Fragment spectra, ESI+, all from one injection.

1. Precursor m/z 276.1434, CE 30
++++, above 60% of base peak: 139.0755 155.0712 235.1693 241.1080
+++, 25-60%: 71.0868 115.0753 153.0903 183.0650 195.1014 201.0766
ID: Ion formula probably C12H22NO6+. Retention time: 398 s.
Ranked candidates for C12H18O6 [M+NH4]+: 0.25 CC1(C)OC2OC(C=O)C3OC(C)(C)OC3C2O1; 0.75 other
Peaks: 115.0753 = C6H11O2+; 139.0755 = C8H11O2+; 155.0712 = C8H11O3+; 183.0650 = C9H11O4+ (C3H11NO2 lost); 195.1014 = C11H15O3+ (CH7NO3 lost); 201.0766 = C9H13O5+ (C3H9NO lost); 241.1080 = C12H17O5+ (H2O + NH3 lost)

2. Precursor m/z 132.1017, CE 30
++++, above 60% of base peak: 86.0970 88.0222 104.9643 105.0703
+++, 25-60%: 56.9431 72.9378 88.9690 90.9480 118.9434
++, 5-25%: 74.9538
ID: The ion is C6H14NO2+. Some main peaks are unassigned, so the spectrum may be mixed. Retention time: 399 s.

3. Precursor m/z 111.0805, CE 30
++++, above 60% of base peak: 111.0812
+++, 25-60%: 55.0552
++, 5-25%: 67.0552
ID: The ion is C7H11O+. A better scan would help confirm this. Retention time: 399 s.
Ranked candidates for C7H12O2 [M+H-H2O]+: 0.12 2-heptenoic acid, CCCCC=CC(=O)O; 0.06 5-propyloxolan-2-one, CCCC1CCC(=O)O1; 0.82 other
Peaks: 55.0552 = C4H7+ (C3H4O lost); 67.0552 = C5H7+ (C2H4O lost); 111.0812 = C7H11O+ (precursor)

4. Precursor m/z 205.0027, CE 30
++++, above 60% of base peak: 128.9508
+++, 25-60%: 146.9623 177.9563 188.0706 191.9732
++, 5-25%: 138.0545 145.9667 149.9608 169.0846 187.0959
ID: Reads as inorganic or metal-containing ion. Retention time: 399 s.

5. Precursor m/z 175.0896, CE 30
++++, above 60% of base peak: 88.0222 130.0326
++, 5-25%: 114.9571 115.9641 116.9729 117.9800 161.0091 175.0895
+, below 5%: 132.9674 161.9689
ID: Likely formula C7H14N2OS ([M+H]+, ion C7H15N2OS+). Retention time: 400 s.
Ranked candidates for C7H14N2OS [M+H]+: 0.37 N,N-dimethylmorpholine-4-carbothioamide, CN(C)C(=S)N1CCOCC1; 0.63 other
Peaks: 88.0222 = C3H6NS+ (C4H9NO lost); 130.0326 = C5H8NOS+ (C2H7N lost); 175.0895 = C7H15N2OS+ (precursor)

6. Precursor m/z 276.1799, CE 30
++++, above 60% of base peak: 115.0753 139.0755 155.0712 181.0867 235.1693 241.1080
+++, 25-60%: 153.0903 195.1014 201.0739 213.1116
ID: Ion formula probably C13H26NO5+. Retention time: 400 s.

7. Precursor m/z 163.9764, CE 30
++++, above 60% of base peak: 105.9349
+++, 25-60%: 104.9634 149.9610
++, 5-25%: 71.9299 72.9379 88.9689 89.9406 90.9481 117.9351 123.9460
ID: Reads as inorganic or metal-containing ion. Retention time: 400 s.

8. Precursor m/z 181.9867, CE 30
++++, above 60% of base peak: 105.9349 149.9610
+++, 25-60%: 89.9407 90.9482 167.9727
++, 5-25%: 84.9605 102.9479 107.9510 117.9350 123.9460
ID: Reads as inorganic or metal-containing ion. Retention time: 400 s.

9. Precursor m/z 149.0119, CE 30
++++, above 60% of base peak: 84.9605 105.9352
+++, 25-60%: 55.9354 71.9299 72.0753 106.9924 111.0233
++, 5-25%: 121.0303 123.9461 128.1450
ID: Reads as inorganic or metal-containing ion. Retention time: 401 s.

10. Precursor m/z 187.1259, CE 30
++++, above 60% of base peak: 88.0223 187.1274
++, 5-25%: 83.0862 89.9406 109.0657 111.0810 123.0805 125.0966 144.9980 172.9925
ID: Likely formula C9H18N2S ([M+H]+, ion C9H19N2S+). Retention time: 401 s.
Ranked candidates for C9H18N2S [M+H]+: 0.45 3-cyclohexyl-1,1-dimethylthiourea, CN(C)C(=S)NC1CCCCC1; 0.55 other
Peaks: 83.0862 = C6H11+; 88.0223 = C3H6NS+ (C6H13N lost); 187.1274 = C9H19N2S+ (precursor)

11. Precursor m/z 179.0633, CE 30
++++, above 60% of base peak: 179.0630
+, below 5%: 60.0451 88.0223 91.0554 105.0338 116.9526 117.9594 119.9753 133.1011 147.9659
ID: Reads as inorganic or metal-containing ion. A better scan would help confirm this. Retention time: 401 s.

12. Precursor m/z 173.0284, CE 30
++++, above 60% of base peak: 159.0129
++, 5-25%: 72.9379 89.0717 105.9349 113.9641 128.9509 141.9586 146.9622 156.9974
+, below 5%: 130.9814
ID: Reads as inorganic or metal-containing ion. Retention time: 401 s.

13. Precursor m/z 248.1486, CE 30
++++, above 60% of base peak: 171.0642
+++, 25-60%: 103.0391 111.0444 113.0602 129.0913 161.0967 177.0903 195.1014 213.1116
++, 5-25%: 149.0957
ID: Likely formula C11H18O5 ([M+NH4]+, ion C11H22NO5+). Retention time: 402 s.

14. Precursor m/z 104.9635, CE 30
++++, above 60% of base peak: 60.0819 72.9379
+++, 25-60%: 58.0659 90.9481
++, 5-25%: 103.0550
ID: Probably not a sample metabolite as such: iron adduct ion, FeCH5O2+. Retention time: 403 s.

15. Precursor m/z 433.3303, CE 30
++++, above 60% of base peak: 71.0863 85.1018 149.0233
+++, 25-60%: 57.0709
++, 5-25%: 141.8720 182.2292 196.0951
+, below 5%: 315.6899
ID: Likely formula C27H44O4 ([M+H]+, ion C27H45O4+). Class: Benzene and substituted derivatives. Retention time: 403 s.
Ranked candidates for C27H44O4 [M+H]+: 0.14 CC(C)CCCCCCCOC(=O)c1ccccc1C(=O)OCCCCCCC(C)C; 0.09 2-O-decyl 1-O-nonyl benzene-1,2-dicarboxylate, CCCCCCCCCCOC(=O)c1ccccc1C(=O)OCCCCCCCCC; 0.77 other
Peaks: 57.0709 = C4H9+; 71.0863 = C5H11+; 85.1018 = C6H13+; 149.0233 = C8H5O3+

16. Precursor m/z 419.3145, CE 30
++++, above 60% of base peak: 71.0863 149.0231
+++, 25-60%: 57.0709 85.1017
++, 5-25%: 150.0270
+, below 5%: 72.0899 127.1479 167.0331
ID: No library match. No confident formula. Low-mass fragments fit 85.1017 C6H13+, 71.0863 C5H11+. Retention time: 403 s.

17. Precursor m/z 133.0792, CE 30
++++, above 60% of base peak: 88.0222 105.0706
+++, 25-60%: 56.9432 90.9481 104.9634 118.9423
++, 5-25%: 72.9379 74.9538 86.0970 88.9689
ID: Ion formula probably C5H13N2S+. Some main peaks are unassigned, so the spectrum may be mixed. Retention time: 403 s.

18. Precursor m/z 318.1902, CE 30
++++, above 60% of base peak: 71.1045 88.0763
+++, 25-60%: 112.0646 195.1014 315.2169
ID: Ion formula probably C15H28NO6+. A better scan would help confirm this. Some main peaks are unassigned, so the spectrum may be mixed. Retention time: 404 s.

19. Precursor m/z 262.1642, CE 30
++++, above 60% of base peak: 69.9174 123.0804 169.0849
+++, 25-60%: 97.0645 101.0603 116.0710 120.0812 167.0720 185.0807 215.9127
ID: The ion is C12H24NO5+. Retention time: 404 s.
Peaks: 97.0645 = C6H9O+; 101.0603 = C5H9O2+; 123.0804 = C8H11O+; 185.0807 = C9H13O4+ (C3H11NO lost)

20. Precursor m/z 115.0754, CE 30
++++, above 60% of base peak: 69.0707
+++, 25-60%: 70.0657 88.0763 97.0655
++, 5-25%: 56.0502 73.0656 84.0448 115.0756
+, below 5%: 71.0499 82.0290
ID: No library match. No confident formula. Mass differences fit H2O to 97.0655, C2H2O to 73.0656, CH2O2 to 69.0707. Low-mass fragments fit 97.0655 C6H9O+, 84.0448 C4H6NO+, 73.0656 C4H9O+, 70.0657 C4H8N+, 56.0502 C3H6N+. Commonly read as 84.0448 (glutamate or glutamine fragment), 70.0657 (proline immonium), though other structures fit. Retention time: 404 s.

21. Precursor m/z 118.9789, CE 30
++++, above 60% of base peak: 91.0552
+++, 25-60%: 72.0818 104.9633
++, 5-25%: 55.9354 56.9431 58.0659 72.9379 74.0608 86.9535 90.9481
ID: Reads as inorganic or metal-containing ion. A better scan would help confirm this. Retention time: 405 s.

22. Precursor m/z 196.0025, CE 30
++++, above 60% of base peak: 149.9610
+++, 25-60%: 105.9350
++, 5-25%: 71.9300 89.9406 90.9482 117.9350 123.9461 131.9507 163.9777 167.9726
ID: Reads as inorganic or metal-containing ion. Retention time: 406 s.

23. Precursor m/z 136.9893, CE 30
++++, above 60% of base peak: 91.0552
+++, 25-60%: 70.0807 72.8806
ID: Probably not a sample metabolite as such: iron adduct ion, FeC2H9O3+. A better scan would help confirm this. Retention time: 406 s.

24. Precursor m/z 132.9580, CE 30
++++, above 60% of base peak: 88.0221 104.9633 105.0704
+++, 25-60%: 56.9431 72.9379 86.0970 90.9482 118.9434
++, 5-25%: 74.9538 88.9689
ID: Reads as inorganic or metal-containing ion. The spectrum may be mixed. Retention time: 406 s.

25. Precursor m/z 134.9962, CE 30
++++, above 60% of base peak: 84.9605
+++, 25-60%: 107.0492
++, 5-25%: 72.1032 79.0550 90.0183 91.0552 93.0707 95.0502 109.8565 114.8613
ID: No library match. No confident formula. Retention time: 407 s.

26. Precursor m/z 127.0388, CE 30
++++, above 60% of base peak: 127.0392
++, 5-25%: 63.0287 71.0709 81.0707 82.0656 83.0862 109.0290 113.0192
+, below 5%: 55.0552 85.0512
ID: Ion formula probably C6H7O3+. Retention time: 408 s.

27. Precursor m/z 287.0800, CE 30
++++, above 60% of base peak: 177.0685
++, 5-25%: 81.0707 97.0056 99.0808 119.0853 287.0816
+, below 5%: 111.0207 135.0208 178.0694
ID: [M+H]+ of C9H20O6P2, probably CCC1(COP(C)(=O)OC)COP(C)(=O)OC1. Class: Organooxygen compounds. Retention time: 408 s.
Ranked candidates for C9H20O6P2 [M+H]+: 0.77 CCC1(COP(C)(=O)OC)COP(C)(=O)OC1; 0.23 other
Peaks: 81.0707 = C6H9+; 97.0056 = CH6O3P+; 99.0808 = C6H11O+; 111.0207 = C2H8O3P+; 119.0853 = C9H11+; 177.0685 = C7H14O3P+; 287.0816 = C9H21O6P2+ (precursor)

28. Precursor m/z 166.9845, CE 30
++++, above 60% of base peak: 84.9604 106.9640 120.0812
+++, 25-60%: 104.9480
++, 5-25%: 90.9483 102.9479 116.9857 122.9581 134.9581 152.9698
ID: Reads as inorganic or metal-containing ion. Retention time: 408 s.

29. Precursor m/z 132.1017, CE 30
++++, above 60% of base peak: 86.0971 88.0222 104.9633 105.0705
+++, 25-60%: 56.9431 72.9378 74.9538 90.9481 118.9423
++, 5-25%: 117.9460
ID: The ion is C6H14NO2+. Some main peaks are unassigned, so the spectrum may be mixed. Retention time: 409 s.

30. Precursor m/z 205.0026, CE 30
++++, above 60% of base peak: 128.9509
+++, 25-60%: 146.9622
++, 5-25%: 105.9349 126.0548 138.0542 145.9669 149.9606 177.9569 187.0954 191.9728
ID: Reads as inorganic or metal-containing ion. Retention time: 410 s.

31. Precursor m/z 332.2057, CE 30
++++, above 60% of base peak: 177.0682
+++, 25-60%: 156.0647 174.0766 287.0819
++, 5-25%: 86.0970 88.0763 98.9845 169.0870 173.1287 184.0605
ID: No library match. No confident formula. Low-mass fragments fit 174.0766 C7H12NO4+, 88.0763 C4H10NO+, 86.0970 C5H12N+. Commonly read as 86.0970 (leucine or isoleucine immonium), though other structures fit. Retention time: 411 s.

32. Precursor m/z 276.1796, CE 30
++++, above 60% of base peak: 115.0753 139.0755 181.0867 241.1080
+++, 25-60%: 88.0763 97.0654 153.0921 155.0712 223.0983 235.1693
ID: Ion formula probably C13H26NO5+. Some main peaks are unassigned, so the spectrum may be mixed. Retention time: 411 s.

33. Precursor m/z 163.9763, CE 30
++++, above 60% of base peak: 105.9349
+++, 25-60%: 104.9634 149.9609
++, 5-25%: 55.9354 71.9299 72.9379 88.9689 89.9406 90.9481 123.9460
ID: Reads as inorganic or metal-containing ion. Retention time: 411 s.

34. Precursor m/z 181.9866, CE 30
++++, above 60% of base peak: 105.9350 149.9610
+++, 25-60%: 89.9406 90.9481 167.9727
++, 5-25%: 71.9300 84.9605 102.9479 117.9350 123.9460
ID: Reads as inorganic or metal-containing ion. Retention time: 411 s.

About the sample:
Source: Homo sapiens
Acquired on: Agilent 6545 QTOF
Preparation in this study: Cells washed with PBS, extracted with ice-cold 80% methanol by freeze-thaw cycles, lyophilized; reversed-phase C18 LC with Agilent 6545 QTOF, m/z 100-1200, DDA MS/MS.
Sample metadata: material: breast cancer cells; extract: 80% methanol; genotype: control (empty vector); strain: MDA-MB-231; chromatography: Reversed phase; Agilent InfityLab Poroshell 120 SB-C18 (100 x 2.1mm, 2.7um)
Title: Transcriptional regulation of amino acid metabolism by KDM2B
